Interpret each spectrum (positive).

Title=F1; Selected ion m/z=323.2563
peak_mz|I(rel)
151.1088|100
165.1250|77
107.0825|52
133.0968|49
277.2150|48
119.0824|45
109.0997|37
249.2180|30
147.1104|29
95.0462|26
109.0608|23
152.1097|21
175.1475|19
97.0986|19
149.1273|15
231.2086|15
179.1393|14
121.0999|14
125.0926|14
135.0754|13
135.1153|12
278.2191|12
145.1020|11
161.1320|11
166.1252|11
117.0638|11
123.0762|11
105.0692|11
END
Best ion formula, uncertain: C20H35O3+. This scan alone may not settle the call. Some main peaks are unassigned, so the spectrum may be mixed. Elutes at 442 s.

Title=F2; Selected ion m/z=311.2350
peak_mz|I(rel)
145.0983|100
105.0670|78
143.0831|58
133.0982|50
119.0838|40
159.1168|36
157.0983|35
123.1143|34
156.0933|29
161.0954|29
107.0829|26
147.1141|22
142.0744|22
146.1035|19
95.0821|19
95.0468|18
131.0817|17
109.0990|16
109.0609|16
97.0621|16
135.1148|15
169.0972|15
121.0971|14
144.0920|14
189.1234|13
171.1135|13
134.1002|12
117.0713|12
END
By mass alone: 159.1168 C12H15+, 131.0817 C5H11N2O2+, 121.0971 C4H13N2O2+. Elutes at 471 s.

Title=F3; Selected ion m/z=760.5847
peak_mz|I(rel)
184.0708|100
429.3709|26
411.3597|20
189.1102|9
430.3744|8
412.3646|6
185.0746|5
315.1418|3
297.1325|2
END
The ion is C42H83NO8P+. Elutes at 472 s.

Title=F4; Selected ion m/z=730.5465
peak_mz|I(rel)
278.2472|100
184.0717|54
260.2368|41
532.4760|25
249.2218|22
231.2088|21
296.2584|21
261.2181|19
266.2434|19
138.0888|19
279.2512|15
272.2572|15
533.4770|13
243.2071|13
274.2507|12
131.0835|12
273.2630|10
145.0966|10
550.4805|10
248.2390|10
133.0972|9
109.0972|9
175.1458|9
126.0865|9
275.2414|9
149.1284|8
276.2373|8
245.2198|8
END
By mass alone: 149.1284 C6H17N2O2+, 145.0966 C6H13N2O2+, 133.0972 C5H13N2O2+. Elutes at 483 s.

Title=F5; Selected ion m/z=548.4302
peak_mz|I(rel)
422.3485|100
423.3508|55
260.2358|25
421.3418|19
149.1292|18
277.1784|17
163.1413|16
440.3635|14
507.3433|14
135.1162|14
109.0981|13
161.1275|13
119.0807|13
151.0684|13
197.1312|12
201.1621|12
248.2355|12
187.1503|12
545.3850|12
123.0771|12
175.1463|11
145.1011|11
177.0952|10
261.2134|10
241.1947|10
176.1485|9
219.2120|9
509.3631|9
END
By mass alone: 145.1011 C11H13+, 135.1162 C10H15+, 119.0807 C4H11N2O2+. Elutes at 496 s.

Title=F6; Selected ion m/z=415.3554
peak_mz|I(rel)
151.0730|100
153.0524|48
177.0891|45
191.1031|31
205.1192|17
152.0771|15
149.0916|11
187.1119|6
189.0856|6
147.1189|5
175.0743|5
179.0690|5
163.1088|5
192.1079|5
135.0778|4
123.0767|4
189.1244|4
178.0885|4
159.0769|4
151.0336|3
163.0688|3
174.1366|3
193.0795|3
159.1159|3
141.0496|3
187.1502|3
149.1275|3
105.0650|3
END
Best ion formula, uncertain: C28H47O2+. This scan alone may not settle the call. Some main peaks are unassigned, so the spectrum may be mixed. Elutes at 541 s.

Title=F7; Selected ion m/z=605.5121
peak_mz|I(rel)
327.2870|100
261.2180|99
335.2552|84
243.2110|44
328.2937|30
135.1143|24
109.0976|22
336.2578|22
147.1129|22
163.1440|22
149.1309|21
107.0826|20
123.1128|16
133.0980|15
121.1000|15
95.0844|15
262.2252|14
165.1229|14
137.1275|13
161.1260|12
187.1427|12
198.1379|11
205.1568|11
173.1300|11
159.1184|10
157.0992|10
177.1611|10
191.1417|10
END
By mass alone: 165.1229 C6H17N2O3+, 163.1440 C7H19N2O2+, 147.1129 C6H15N2O2+. Elutes at 545 s.

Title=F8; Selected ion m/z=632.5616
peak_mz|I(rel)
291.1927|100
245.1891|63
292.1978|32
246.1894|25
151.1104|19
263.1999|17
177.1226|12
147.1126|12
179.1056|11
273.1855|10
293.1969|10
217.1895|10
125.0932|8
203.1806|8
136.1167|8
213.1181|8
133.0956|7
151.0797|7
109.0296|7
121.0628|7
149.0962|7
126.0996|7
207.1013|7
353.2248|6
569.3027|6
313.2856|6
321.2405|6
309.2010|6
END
By mass alone: 149.0962 C10H13O+, 147.1126 C6H15N2O2+. Elutes at 601 s.

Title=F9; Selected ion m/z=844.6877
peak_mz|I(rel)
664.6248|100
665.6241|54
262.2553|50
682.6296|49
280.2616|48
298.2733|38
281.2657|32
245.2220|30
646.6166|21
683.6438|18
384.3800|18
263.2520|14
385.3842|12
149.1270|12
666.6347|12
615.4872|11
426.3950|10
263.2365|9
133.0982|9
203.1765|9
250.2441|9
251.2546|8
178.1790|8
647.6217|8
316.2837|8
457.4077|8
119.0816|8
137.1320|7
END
Neutral losses: C6H12O6 to 664.6248. By mass alone: 137.1320 C10H17+, 119.0816 C4H11N2O2+. Elutes at 633 s.

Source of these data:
Sample origin: Atta texana
MS platform: maXis
Method: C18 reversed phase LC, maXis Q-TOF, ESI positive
Material: fungus garden
Setting: fungus garden layer A
Extract: dichloromethane-methanol (2:1)
Dataset: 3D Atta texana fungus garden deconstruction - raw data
Keywords: Atta texana, Fungus-growing Atta texana
Accession: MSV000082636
